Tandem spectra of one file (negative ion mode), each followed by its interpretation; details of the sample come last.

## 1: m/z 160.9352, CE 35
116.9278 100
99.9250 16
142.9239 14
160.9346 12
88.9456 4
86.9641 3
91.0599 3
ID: Likely inorganic or metal-containing ion. Confidence 0.80. RT 4.7 min.

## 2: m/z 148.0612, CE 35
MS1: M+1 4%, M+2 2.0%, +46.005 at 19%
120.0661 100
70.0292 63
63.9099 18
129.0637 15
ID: Ion formula C5H10NO4-; adduct and structure open. This scan alone may not settle the call. Confidence 0.91. RT 4.7 min.
Peak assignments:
70.0292 = C3H4NO- (C2H6O3 lost)
120.0661 = C4H10NO3- (CO lost)

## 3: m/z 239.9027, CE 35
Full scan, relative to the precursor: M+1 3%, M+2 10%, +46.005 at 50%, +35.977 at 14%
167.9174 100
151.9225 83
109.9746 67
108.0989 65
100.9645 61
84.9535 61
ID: Likely inorganic or metal-containing ion. Confidence 0.65. RT 4.7 min.

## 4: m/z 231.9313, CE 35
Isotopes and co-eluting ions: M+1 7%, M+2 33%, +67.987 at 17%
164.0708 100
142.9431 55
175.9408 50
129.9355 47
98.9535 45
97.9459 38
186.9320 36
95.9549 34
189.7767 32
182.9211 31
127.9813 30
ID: Likely inorganic or metal-containing ion. Confidence 0.65. RT 4.7 min.

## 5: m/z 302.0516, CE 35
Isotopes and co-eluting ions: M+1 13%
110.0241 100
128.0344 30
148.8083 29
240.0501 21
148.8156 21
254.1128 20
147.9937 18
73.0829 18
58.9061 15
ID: C11H12NO9-; most likely C11H13NO9 as [M-H]-. No structure assigned. Likely class: Carboxylic acids and derivatives. This scan alone may not settle the call. Confidence 0.91. RT 4.7 min.
Peak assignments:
110.0241 = C5H4NO2- (C6H8O7 lost)
128.0344 = C5H6NO3- (C6H6O6 lost)
240.0501 = C10H10NO6- (CH2O3 lost)
Chance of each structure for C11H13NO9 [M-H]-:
O=C(O)CCC(C(=O)O)N1C(=O)CC(O)(CC(=O)O)C1=O, p=11%
O=C(O)C=C(CC(=O)NC(CCC(=O)O)C(=O)O)C(=O)O (in silico), p=10%
none of these, p=79%

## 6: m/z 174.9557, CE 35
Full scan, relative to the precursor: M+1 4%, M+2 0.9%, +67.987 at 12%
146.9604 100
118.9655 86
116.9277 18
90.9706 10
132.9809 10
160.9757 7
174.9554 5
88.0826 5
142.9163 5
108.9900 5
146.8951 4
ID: Reads as calcium adduct ion (CaC3H3O6-). Confidence 0.89. RT 4.7 min.

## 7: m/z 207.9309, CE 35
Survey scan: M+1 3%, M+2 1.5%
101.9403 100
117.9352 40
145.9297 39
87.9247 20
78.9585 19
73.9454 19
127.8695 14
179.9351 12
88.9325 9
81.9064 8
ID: Likely inorganic or metal-containing ion. Confidence 0.80. RT 4.7 min.

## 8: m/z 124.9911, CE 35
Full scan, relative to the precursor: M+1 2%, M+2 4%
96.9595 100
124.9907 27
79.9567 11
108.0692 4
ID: [M-H]- of C2H6O4S, probably Isethionic acid, O=S(=O)(O)CCO. Confidence 0.71. RT 4.7 min.
Peak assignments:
96.9595 = HO4S- (C2H4 lost)
124.9907 = C2H5O4S- (precursor)
Chance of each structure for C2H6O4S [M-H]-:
Isethionic acid, O=S(=O)(O)CCO, p=71%
none of these, p=29%

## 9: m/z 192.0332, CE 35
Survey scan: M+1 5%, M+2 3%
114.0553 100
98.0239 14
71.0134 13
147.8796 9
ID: C6H10NO4S-; most likely C6H11NO4S as [M-H]-. No structure assigned. Likely class: Carboxylic acids and derivatives. Confidence 0.72. RT 4.7 min.
Peak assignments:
71.0134 = C3H3O2- (C3H7NO2S lost)
98.0239 = C4H4NO2- (C2H6O2S lost)
114.0553 = C5H8NO2- (CH2O2S lost)

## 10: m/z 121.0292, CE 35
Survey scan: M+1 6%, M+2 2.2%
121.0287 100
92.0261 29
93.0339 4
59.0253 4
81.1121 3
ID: [M-H]- of C7H6O2; a weak lead is 4-hydroxybenzaldehyde, O=Cc1ccc(O)cc1 or something close to it. Confidence 0.52. RT 4.7 min.
Peak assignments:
92.0261 = C6H4O-•
93.0339 = C6H5O- (CO lost)
121.0287 = C7H5O2- (precursor)
Chance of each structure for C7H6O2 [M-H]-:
4-hydroxybenzaldehyde, O=Cc1ccc(O)cc1, p=41%
none of these, p=59%

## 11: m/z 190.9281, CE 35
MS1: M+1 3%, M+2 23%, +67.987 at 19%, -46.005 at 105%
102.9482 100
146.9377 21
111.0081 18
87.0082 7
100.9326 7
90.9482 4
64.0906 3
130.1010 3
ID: Likely inorganic or metal-containing ion. Confidence 0.80. RT 4.7 min.

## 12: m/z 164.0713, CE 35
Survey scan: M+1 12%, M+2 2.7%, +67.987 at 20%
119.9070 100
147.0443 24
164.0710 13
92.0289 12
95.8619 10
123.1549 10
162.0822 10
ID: Ion formula C9H10NO2-; adduct and structure open. This scan alone may not settle the call. Much of the strong signal is not assigned to this ion. RT 4.7 min.

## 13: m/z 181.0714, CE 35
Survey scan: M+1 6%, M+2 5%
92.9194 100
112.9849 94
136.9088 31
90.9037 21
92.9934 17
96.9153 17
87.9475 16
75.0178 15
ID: Best ion formula, uncertain: C6H13O6-. This scan alone may not settle the call. Much of the strong signal is not assigned to this ion. RT 4.7 min.

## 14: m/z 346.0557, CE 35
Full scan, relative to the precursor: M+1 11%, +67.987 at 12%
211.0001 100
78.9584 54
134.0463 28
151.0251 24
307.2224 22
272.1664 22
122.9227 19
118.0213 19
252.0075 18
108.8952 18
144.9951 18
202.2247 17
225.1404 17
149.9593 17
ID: [M-H]- of C10H14N5O7P; a weak lead is 3'-AMP, Nc1ncnc2c1ncn2C1OC(CO)C(OP(=O)(O)O)C1O or something close to it. Confidence 0.68. RT 4.7 min.
Peak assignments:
78.9584 = O3P-
134.0463 = C5H4N5-
149.9593 = C2HNO5P- (C8H12N4O2 lost)
151.0251 = C5H3N4O2- (C5H10NO5P lost)
211.0001 = C5H8O7P- (C5H5N5 lost)
Chance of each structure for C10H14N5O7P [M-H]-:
2'-Adenylic acid, Nc1ncnc2c1ncn2C1OC(CO)C(O)C1OP(=O)(O)O, p=30%
3'-AMP, Nc1ncnc2c1ncn2C1OC(CO)C(OP(=O)(O)O)C1O, p=10%
adenosine 5'-monophosphate, Nc1ncnc2c1ncn2C1OC(COP(=O)(O)O)C(O)C1O, p=4%
none of these, p=56%

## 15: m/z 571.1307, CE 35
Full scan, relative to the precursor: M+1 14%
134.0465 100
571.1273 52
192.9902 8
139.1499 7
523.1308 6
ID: Best ion formula, uncertain: C19H24N8O11P-. Confidence 0.64. RT 4.7 min.
Peak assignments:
134.0465 = C5H4N5-
571.1273 = C19H24N8O11P- (precursor)
Chance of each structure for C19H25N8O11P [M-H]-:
CpA, Nc1ccn(C2OC(CO)C(OP(=O)(O)OCC3OC(n4cnc5c(N)ncnc54)C(O)C3O)C2O)c(=O)n1, p=30%
Nc1ccn(C2OC(COP(=O)(O)OC3C(CO)OC(n4cnc5c(N)ncnc54)C3O)C(O)C2O)c(=O)n1, p=9%
Nc1ccn(C2OC(COP(=O)(O)OC3C(O)C(CO)OC3n3cnc4c(N)ncnc43)C(O)C2O)c(=O)n1, p=4%
Nc1ccn(C2OC(COP(=O)(O)C3(O)C(CO)OC(n4cnc5c(N)ncnc54)C3O)C(O)C2O)c(=O)n1, p=4%
none of these, p=53%

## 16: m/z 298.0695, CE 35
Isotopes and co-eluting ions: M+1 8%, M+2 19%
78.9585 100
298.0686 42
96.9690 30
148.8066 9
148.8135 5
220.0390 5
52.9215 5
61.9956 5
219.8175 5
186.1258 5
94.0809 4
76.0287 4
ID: C9H17NO8P-; most likely C9H18NO8P as [M-H]-. No structure assigned. This scan alone may not settle the call. Confidence 0.91. RT 4.7 min.
Peak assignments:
78.9585 = O3P-
96.9690 = H2O4P-
298.0686 = C9H17NO8P- (precursor)
Chance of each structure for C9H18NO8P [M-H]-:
Phosphopantothenic acid, CC(C)(COP(=O)(O)O)C(O)C(=O)NCCC(=O)O, p=41%
CC(NC(=O)C(O)C(C)(C)COP(=O)(O)O)C(=O)O, p=4%
none of these, p=55%

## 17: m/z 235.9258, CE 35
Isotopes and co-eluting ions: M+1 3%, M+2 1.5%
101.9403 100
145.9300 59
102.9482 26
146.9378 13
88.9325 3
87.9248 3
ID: Likely inorganic or metal-containing ion. Confidence 0.80. RT 4.7 min.

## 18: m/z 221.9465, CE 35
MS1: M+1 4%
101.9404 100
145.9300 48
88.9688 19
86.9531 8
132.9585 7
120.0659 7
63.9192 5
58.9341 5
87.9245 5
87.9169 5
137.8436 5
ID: Likely inorganic or metal-containing ion. Confidence 0.80. RT 4.7 min.

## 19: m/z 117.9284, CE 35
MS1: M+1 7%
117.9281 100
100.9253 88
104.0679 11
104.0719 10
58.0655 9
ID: Likely inorganic or metal-containing ion. This scan alone may not settle the call. Confidence 0.78. RT 4.7 min.

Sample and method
Sample origin: Homo sapiens
Mass spectrometer: Thermo Fusion Tribrid Orbitrap
Study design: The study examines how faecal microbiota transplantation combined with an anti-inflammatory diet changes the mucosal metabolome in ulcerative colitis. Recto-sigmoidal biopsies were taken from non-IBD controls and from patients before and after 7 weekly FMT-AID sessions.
Treatment: before FMT-AID
Clinical group: ulcerative colitis
Material: colon biopsy
Sample: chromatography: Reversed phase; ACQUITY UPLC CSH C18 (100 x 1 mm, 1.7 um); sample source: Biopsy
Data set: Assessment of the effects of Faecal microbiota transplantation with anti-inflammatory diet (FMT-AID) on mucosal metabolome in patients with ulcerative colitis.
